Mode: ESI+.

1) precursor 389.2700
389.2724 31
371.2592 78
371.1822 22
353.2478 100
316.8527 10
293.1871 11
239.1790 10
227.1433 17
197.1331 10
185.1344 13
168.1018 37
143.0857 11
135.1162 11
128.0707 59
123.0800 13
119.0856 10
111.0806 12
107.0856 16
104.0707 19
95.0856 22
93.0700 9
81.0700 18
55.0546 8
The ion is C24H37O4+. Class: Steroids and steroid derivatives. This scan alone may not settle the call. Estimated probability 0.95. RT 219 s.
Peaks:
55.0546 = C4H7+
81.0700 = C6H9+
93.0700 = C7H9+
95.0856 = C7H11+
107.0856 = C8H11+
111.0806 = C7H11O+
119.0856 = C9H11+
123.0800 = C8H11O+
135.1162 = C10H15+
143.0857 = C11H11+
197.1331 = C15H17+
227.1433 = C16H19O+
239.1790 = C18H23+
353.2478 = C24H33O2+
371.2592 = C24H35O3+
389.2724 = C24H37O4+ (precursor)

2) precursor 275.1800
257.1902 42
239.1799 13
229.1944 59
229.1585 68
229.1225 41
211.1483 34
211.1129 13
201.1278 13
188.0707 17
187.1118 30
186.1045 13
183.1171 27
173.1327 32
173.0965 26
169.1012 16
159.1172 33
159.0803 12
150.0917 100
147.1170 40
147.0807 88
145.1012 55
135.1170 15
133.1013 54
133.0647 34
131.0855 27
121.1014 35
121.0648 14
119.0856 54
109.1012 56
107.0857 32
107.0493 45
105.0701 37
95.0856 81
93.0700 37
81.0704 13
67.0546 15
Low-mass fragments fit 169.1012 C13H13+, 145.1012 C11H13+, 131.0855 C10H11+, 119.0856 C9H11+, 109.1012 C8H13+, 105.0701 C8H9+, 95.0856 C7H11+, 93.0700 C7H9+, 81.0704 C6H9+, 67.0546 C5H7+. RT 221 s.

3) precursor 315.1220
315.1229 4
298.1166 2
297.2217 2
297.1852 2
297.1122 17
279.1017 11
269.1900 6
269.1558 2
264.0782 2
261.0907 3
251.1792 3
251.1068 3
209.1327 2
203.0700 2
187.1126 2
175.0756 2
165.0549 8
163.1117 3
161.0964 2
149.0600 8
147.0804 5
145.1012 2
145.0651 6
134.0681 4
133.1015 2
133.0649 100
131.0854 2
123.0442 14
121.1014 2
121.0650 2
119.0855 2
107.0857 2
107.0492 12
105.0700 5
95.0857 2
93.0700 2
[M+H]+ of C18H18O5; a weak lead is 6-Hydroxyenterolactone, O=C1OCC(Cc2cccc(O)c2)C1Cc1cc(O)ccc1O or something close to it. Class: Furanoid lignans. Estimated probability 0.52. RT 215 s.
Chance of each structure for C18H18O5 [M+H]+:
5-Hydroxyenterolactone, O=C1OCC(Cc2cccc(O)c2)C1Cc1cc(O)cc(O)c1: 0.26
4'-Hydroxyenterolactone, O=C1OCC(Cc2ccc(O)c(O)c2)C1Cc1cccc(O)c1: 0.10
4-Hydroxyenterolactone, O=C1OCC(Cc2cccc(O)c2)C1Cc1ccc(O)c(O)c1: 0.08
6'-Hydroxyenterolactone, O=C1OCC(Cc2cc(O)ccc2O)C1Cc1cccc(O)c1: 0.04
6-Hydroxyenterolactone, O=C1OCC(Cc2cccc(O)c2)C1Cc1cc(O)ccc1O: 0.04
other: 0.48
Peaks:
105.0700 = C8H9+
107.0492 = C7H7O+
123.0442 = C7H7O2+
133.0649 = C9H9O+
145.0651 = C10H9O+
147.0804 = C10H11O+
149.0600 = C9H9O2+
165.0549 = C9H9O3+
279.1017 = C18H15O3+
297.1122 = C18H17O4+
315.1229 = C18H19O5+ (precursor)

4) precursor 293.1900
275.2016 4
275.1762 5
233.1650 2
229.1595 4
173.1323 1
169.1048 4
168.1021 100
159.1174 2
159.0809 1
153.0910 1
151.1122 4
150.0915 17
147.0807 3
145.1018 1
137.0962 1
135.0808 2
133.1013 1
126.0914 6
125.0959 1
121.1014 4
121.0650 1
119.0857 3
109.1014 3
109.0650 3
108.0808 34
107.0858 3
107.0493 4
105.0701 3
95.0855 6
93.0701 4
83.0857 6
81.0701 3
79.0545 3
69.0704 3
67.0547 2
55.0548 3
Low-mass fragments fit 95.0855 C7H11+, 83.0857 C6H11+. RT 219 s.

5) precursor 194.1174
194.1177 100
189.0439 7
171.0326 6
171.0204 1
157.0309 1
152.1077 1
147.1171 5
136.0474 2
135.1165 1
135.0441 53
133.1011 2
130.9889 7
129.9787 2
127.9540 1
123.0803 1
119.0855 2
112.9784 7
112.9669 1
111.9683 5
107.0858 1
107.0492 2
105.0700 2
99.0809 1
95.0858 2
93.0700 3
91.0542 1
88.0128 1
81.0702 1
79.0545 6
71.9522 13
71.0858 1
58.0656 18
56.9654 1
Ion C11H16NO2+, likely [M]+ of C11H16NO2; structure open. Estimated probability 0.78. RT 223 s.
Chance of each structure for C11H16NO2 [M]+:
(4-carboxyphenyl)methyl-trimethylazanium, C[N+](C)(C)Cc1ccc(C(=O)O)cc1: 0.48
(3-carboxyphenyl)methyl-trimethylazanium, C[N+](C)(C)Cc1cccc(C(=O)O)c1: 0.03
other: 0.49
Peaks:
58.0656 = C3H8N+
79.0545 = C6H7+
93.0700 = C7H9+
135.0441 = C8H7O2+
194.1177 = C11H16NO2+ (precursor)

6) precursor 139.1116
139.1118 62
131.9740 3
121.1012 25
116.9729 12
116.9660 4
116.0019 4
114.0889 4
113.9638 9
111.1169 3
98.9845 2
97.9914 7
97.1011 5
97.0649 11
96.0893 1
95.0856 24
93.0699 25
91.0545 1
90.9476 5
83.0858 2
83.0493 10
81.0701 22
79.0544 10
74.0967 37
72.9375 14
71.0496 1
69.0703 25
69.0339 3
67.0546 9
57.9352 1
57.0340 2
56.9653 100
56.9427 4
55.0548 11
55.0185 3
The ion is C9H15O+. RT 223 s.

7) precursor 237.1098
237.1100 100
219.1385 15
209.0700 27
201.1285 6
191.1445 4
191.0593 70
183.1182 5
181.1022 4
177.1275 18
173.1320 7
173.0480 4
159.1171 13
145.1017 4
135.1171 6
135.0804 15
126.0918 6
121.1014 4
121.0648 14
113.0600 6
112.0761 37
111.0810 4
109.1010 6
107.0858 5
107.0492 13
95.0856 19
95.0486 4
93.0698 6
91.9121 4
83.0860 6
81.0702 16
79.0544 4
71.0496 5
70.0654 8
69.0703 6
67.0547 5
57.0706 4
Low-mass fragments fit 135.1171 C10H15+, 121.1014 C9H13+, 113.0600 C6H9O2+, 112.0761 C6H10NO+, 111.0810 C7H11O+, 109.1010 C8H13+, 107.0858 C8H11+, 95.0856 C7H11+, 93.0698 C7H9+, 83.0860 C6H11+, 81.0702 C6H9+, 79.0544 C6H7+, 71.0496 C4H7O+, 70.0654 C4H8N+, 69.0703 C5H9+, 67.0547 C5H7+, 57.0706 C4H9+. RT 214 s.

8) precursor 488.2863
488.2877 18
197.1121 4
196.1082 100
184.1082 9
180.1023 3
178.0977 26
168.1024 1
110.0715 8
Low-mass fragments fit 110.0715 C5H8N3+. Ranked ion formulas (unconfirmed): C25H38N5O5+ (score 0.23, explains 100%). RT 219 s.

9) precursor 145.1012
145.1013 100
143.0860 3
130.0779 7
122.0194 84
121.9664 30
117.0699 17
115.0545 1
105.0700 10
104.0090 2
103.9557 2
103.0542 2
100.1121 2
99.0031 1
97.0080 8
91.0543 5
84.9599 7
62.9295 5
The ion is C11H13+. This scan alone may not settle the call. RT 217 s.

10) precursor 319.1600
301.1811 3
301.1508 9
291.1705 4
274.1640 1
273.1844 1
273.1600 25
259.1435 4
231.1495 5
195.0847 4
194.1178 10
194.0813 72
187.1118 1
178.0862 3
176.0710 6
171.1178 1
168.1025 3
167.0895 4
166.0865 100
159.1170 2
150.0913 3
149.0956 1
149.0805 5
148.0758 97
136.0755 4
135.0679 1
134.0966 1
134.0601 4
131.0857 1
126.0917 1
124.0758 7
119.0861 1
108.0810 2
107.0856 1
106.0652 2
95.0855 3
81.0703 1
Low-mass fragments fit 124.0758 C7H10NO+. Ranked ion formulas (unconfirmed): C12H23N4O6+ (score 0.35, explains 81%). RT 216 s.

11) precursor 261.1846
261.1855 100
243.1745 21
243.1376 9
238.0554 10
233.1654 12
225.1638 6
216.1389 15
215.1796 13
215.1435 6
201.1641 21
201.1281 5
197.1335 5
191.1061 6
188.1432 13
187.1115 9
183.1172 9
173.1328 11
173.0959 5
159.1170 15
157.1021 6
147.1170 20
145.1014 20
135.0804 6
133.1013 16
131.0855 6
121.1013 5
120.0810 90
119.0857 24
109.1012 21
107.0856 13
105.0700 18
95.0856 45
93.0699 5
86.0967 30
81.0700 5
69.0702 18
Mass differences fit H2O to 243.1745, CH2O2 to 215.1796, C2H4O2 to 201.1641. Low-mass fragments fit 173.1328 C13H17+, 159.1170 C12H15+, 147.1170 C11H15+, 145.1014 C11H13+, 135.0804 C9H11O+, 133.1013 C10H13+, 131.0855 C10H11+, 121.1013 C9H13+, 119.0857 C9H11+, 109.1012 C8H13+, 107.0856 C8H11+, 105.0700 C8H9+, 95.0856 C7H11+, 93.0699 C7H9+, 86.0967 C5H12N+, 81.0700 C6H9+, 69.0702 C5H9+. RT 215 s.

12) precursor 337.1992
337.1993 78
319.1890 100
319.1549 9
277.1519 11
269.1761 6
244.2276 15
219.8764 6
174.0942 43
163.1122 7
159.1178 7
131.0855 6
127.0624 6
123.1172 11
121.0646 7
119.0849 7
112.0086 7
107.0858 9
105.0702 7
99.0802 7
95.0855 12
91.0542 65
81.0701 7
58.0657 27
Mass differences fit H2O to 319.1890. Low-mass fragments fit 131.0855 C10H11+, 123.1172 C9H15+, 119.0849 C9H11+, 107.0858 C8H11+, 105.0702 C8H9+, 95.0855 C7H11+, 91.0542 C7H7+, 81.0701 C6H9+, 58.0657 C3H8N+. RT 216 s.

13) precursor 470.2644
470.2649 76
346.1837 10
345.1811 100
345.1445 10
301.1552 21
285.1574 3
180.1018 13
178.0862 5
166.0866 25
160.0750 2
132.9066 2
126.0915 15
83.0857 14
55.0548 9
Tentative composition C26H36N3O5+. May be an in-source fragment. Estimated probability 0.86. RT 218 s.
Peaks:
55.0548 = C4H7+
83.0857 = C6H11+
126.0915 = C7H12NO+
166.0866 = C9H12NO2+
178.0862 = C10H12NO2+
180.1018 = C10H14NO2+
301.1552 = C17H21N2O3+
345.1445 = C18H21N2O5+
345.1811 = C19H25N2O4+
470.2649 = C26H36N3O5+ (precursor)

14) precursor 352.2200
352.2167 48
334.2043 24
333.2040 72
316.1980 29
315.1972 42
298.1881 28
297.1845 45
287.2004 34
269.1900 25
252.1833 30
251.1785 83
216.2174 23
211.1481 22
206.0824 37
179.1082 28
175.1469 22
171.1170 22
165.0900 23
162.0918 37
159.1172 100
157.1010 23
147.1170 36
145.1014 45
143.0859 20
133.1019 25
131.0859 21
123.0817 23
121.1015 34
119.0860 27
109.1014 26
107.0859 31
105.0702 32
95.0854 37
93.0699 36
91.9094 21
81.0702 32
Tentative composition C20H31O5+. What was isolated is the M+1 isotope of that ion. Estimated probability 0.65. RT 220 s.

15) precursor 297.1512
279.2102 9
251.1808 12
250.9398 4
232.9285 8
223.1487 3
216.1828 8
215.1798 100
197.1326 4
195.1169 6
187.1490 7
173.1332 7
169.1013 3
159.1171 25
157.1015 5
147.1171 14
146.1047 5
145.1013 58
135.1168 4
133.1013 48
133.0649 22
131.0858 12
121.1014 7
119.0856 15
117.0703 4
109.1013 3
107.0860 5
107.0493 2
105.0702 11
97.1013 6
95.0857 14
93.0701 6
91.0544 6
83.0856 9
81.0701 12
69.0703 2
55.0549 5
Ranked ion formulas (unconfirmed): C16H25O3S+ (score 0.60, explains 85%). Assuming C16H25O3S+: assigned ions: 215.1798 C16H23+, 197.1326 C15H17+, 195.1169 C15H15+, 187.1490 C14H19+, 173.1332 C13H17+, 159.1171 C12H15+, 157.1015 C12H13+, 147.1171 C11H15+, 145.1013 C11H13+, 135.1168 C10H15+, 133.1013 C10H13+, 133.0649 C9H9O+, 131.0858 C10H11+, 121.1014 C9H13+, 119.0856 C9H11+, 107.0860 C8H11+, 105.0702 C8H9+, 97.1013 C7H13+, 95.0857 C7H11+, 93.0701 C7H9+, 91.0544 C7H7+, 83.0856 C6H11+, 81.0701 C6H9+, 55.0549 C4H7+. RT 218 s.

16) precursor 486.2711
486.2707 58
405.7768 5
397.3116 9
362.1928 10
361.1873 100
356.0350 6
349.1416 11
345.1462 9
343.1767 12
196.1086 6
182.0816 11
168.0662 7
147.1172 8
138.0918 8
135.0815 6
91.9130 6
Low-mass fragments fit 168.0662 C8H10NO3+, 147.1172 C11H15+, 138.0918 C8H12NO+. RT 216 s.

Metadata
Organism or sample type: Rattus norvegicus
Mass spectrometer: Q Exactive
Preparation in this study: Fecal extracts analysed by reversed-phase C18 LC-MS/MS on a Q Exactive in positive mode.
Material: feces
Setting: normal light-dark cycle
Treatment: prebiotic diet
Data set: ONR Primary - Rat - fecal
MassIVE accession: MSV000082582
